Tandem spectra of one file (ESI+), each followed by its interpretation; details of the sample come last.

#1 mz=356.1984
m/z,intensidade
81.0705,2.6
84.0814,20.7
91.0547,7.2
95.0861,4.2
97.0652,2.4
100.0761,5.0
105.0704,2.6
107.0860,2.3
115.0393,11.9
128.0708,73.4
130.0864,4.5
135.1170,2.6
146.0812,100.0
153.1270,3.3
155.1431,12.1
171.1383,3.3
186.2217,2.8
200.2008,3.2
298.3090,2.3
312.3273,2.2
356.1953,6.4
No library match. Formula candidates: C18H31NO4P+ 0.20. Fragments with one fitting formula: 155.1431 C10H19O+, 146.0812 C6H12NO3+, 128.0708 C6H10NO2+, 115.0393 C5H7O3+, 100.0761 C5H10NO+, 91.0547 C7H7+, 84.0814 C5H10N+. Retention 8.5 min.

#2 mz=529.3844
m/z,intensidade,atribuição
81.0705,12.0,C6H9+
83.0497,2.6,
83.0861,19.2,C6H11+
84.0814,5.5,C5H10N+
95.0858,2.6,
123.1170,31.0,C9H15+
140.1434,71.1,C9H18N+
156.1382,2.8,
199.1571,1.7,
212.1653,3.5,C12H22NO2+
342.2639,30.1,C19H36NO4+
482.3843,29.0,
484.3626,1.9,
529.3850,100.0,C28H53N2O7+ precursor
Ion formula probably C28H53N2O7+. Estimated probability 0.58. Retention 8.3 min.

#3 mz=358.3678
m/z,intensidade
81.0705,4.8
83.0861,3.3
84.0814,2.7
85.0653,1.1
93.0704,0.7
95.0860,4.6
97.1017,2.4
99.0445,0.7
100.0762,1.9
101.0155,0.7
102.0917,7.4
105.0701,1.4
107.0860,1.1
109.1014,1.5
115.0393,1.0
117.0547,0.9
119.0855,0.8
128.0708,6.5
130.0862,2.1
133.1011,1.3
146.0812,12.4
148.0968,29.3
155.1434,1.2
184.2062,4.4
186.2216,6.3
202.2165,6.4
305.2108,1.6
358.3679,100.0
Ion formula probably C22H48NO2+. This spectrum alone may not be enough to confirm it. Retention 8.2 min.

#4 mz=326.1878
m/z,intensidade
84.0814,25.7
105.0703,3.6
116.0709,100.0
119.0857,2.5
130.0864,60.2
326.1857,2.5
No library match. Formula candidates: C18H29ClNO2+ 0.35. Fragments with one fitting formula: 130.0864 C6H12NO2+, 116.0709 C5H10NO2+, 84.0814 C5H10N+. Retention 8.5 min.

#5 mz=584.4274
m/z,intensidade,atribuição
95.0862,2.2,
109.1016,7.0,C8H13+
119.0859,2.3,
130.0866,3.5,
140.1071,3.1,
153.1387,6.1,C9H17N2+
154.1227,100.0,C9H16NO+
157.1336,3.3,
170.1179,3.3,
171.1492,84.9,C9H19N2O+
172.1331,5.2,C9H18NO2+
210.1853,6.4,C13H24NO+
226.1798,4.3,
227.2124,2.2,
236.1490,5.5,C10H22NO5+
305.2213,6.6,
306.2067,3.2,
323.2328,13.4,C18H31N2O3+
324.2172,2.2,
341.2434,22.8,C18H33N2O4+
361.2850,7.8,C22H37N2O2+
362.2700,4.0,
379.2953,10.2,
397.3065,18.7,C22H41N2O4+
566.4077,7.8,
Ion formula probably C31H58N3O7+. Estimated probability 0.62. Retention 8.2 min.

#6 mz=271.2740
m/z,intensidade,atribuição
95.0860,3.7,
109.1015,2.6,
183.1745,2.3,
240.2321,100.0,C15H30NO+ (loss of CH5N)
254.2477,14.5,C16H32NO+ (loss of NH3)
271.2741,29.4,C16H35N2O+ precursor
Tentatively N-[3-(methylamino)propyl]dodecanamide, CCCCCCCCCCCC(=O)NCCCNC or a related isomer (C16H34N2O, [M+H]+). Estimated probability 0.67. Retention 8.4 min.
Structure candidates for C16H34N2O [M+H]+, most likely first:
- 0.67 N-[3-(methylamino)propyl]dodecanamide, CCCCCCCCCCCC(=O)NCCCNC
- 0.33 none of these

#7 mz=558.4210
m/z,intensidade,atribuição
97.0653,3.1,
99.0810,6.2,C6H11O+
101.0965,3.5,
115.0757,18.6,C6H11O2+
117.0913,100.0,C6H13O2+
157.1225,3.5,
175.1330,45.6,C9H19O3+
233.1746,15.9,C12H25O4+
251.1860,2.7,
291.2156,3.9,
541.3940,2.1,
[M+NH4]+ of C27H56O10; best candidate, uncertain: PPG (9), CC(O)COC(C)COC(C)COC(C)COC(C)COC(C)COC(C)COC(C)COC(C)CO. Estimated probability 0.67. Retention 8.2 min.
Structure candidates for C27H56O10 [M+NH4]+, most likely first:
- 0.67 PPG (9), CC(O)COC(C)COC(C)COC(C)COC(C)COC(C)COC(C)COC(C)COC(C)CO
- 0.33 none of these

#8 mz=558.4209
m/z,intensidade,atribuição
97.0653,3.3,
99.0810,8.3,C6H11O+
101.0967,4.2,C6H13O+
115.0757,19.0,C6H11O2+
117.0913,100.0,C6H13O2+
130.0868,2.2,
157.1221,2.5,
175.1329,44.8,C9H19O3+
233.1745,15.8,C12H25O4+
251.1850,2.2,
291.2177,4.0,C15H31O5+
447.3464,2.2,
541.3932,3.6,
[M+NH4]+ of C27H56O10; best candidate, uncertain: PPG (9), CC(O)COC(C)COC(C)COC(C)COC(C)COC(C)COC(C)COC(C)COC(C)CO. Estimated probability 0.67. Retention 8.3 min.
Structure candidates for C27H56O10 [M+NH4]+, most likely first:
- 0.67 PPG (9), CC(O)COC(C)COC(C)COC(C)COC(C)COC(C)COC(C)COC(C)COC(C)CO
- 0.33 none of these

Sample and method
Source given for the study: environmental samples
Instrument: Q Exactive
Preparation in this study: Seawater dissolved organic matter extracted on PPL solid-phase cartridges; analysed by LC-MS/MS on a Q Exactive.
Setting: coastal survey (MBHUI)
Material: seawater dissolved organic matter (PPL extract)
Extract: PPL solid phase extraction
Dataset: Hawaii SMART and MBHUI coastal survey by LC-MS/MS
Tags: DOM, Hawaii, Non-targeted LC-MS/MS
